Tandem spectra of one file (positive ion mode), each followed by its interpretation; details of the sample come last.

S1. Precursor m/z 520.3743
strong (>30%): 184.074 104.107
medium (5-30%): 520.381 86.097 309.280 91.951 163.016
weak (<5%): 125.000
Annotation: C27H55NO6P+; most likely C27H54NO6P as [M+H]+. No structure assigned. The spectrum may be mixed. Observed at 264 s. Energy setting: 27.5.

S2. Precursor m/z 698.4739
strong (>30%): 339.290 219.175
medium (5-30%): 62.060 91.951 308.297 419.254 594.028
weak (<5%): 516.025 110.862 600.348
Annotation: Candidate ion formulas, none certain: C38H69NO8P+ (score 0.51, explains 63%). The first would be C38H68NO8P as [M+H]+. By mass alone: 62.060 C2H8NO+. Observed at 283 s. Energy setting: 27.5.

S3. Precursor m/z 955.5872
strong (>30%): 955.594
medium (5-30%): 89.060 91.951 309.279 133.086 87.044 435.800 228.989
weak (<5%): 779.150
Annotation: By mass alone: 89.060 C4H9O2+, 87.044 C4H7O2+. Possible markers: 89.060 (polyethylene glycol unit). Observed at 282 s. Energy setting: 27.5.

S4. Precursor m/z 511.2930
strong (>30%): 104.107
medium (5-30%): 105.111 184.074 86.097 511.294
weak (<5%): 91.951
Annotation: The ion is C29H45NaO4P+. This ion alone may not settle the call. Some main peaks are unassigned, so the spectrum may be mixed. The spectrum may be mixed. Observed at 272 s. Energy setting: 27.5.

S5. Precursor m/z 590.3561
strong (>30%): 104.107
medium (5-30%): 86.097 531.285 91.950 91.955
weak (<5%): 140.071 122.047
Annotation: Tentatively the lipid PC O-20:0 (C28H58NO7P, [M+K]+). This ion alone may not settle the call. Observed at 289 s. Energy setting: 27.5.

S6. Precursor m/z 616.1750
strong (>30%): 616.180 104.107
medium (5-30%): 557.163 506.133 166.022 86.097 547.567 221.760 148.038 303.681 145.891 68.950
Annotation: By mass alone: 104.107 C5H14NO+, 86.097 C5H12N+. Possible markers: 104.107 (choline), 86.097 (leucine or isoleucine immonium). Observed at 289 s. Energy setting: 27.5.

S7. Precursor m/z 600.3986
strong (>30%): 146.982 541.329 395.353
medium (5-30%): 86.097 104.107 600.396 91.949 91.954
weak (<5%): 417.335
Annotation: C30H60NNaO7P+; most likely C30H60NO7P as [M+Na]+. No structure assigned. Observed at 283 s. Energy setting: 27.5.

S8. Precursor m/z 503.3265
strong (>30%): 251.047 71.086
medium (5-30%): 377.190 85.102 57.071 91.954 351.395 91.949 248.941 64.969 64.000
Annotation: C30H48O4P+; most likely C30H47O4P as [M+H]+. No structure assigned. Class: Organic phosphoric acids and derivatives. Observed at 278 s. Energy setting: 27.5.
Candidates for C30H47O4P [M+H]+, with the chance of each: bis(4-nonylphenyl) hydrogen phosphate, CCCCCCCCCc1ccc(OP(=O)(O)Oc2ccc(CCCCCCCCC)cc2)cc1: 0.23; CC(C)CCCCCCc1ccc(OP(=O)(O)Oc2ccc(CCCCCCC(C)C)cc2)cc1 (in silico): 0.05; other: 0.72

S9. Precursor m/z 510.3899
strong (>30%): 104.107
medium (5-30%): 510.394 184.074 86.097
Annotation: Probably LPC O-18:0, C26H56NO6P, as [M+H]+. Observed at 268 s. Energy setting: 27.5.

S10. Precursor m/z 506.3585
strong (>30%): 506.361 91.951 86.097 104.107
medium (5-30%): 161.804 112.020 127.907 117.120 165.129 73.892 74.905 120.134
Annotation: The ion is C26H53NO6P+. A better scan would help confirm this. Some main peaks are unassigned, so the spectrum may be mixed. Observed at 269 s. Energy setting: 27.5.

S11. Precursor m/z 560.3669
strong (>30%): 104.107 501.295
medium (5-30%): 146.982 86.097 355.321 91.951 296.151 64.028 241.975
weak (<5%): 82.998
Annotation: Assigned ions: 501.295 C24H47NaO7P+, 146.982 C2H5NaO4P+, 104.107 C5H14NO+. Probably LPC 19:0, C27H56NO7P, as [M+Na]+. Observed at 286 s. Energy setting: 27.5.

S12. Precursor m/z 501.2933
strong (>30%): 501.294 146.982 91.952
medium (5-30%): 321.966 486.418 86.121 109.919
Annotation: The ion is C24H47NaO7P+. This ion alone may not settle the call. Observed at 264 s. Energy setting: 27.5.

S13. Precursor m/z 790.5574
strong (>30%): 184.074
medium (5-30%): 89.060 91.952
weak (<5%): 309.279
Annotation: Fragments: 309.279 C20H37O2+, 184.074 C5H15NO4P+. Best ion formula, uncertain: C42H81NO10P+. Observed at 283 s. Energy setting: 27.5.

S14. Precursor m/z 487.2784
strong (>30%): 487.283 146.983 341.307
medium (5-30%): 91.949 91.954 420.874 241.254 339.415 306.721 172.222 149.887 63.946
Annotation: Best ion formula, uncertain: C23H45NaO7P+. A better scan would help confirm this. Observed at 283 s. Energy setting: 27.5.

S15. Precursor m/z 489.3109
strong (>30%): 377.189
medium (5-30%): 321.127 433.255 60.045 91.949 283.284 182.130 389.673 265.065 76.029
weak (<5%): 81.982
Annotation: Main product ions: 433.255 C25H38O4P+, 377.189 C21H30O4P+, 321.127 C17H22O4P+. C29H46O4P+; most likely C29H45O4P as [M+H]+. No structure assigned. Observed at 272 s. Energy setting: 27.5.
Candidates for C29H45O4P [M+H]+, with the chance of each: bis(2,4-ditert-butylphenyl) methyl phosphate, COP(=O)(Oc1ccc(C(C)(C)C)cc1C(C)(C)C)Oc1ccc(C(C)(C)C)cc1C(C)(C)C: 0.37; other: 0.63

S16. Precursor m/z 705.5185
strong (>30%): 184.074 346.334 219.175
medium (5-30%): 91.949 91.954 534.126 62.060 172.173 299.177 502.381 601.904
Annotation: Candidate ion formulas, none certain: C37H74N2O8P+ (score 0.10, explains 65%). By mass alone: 62.060 C2H8NO+. Observed at 283 s. Energy setting: 27.5.

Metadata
Species: Mus musculus
Acquired on: Thermo Q Exactive Orbitrap
Study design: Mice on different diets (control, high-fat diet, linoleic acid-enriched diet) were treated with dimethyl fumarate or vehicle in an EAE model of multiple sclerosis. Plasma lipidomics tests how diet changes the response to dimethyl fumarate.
Sample: material: blood plasma; treatment: vehicle; medium: linoleic acid-enriched diet; sample source: Plasma; chromatography: Reversed phase; Thermo Acclaim C30 (150 x 2.1mm,3um)
Study: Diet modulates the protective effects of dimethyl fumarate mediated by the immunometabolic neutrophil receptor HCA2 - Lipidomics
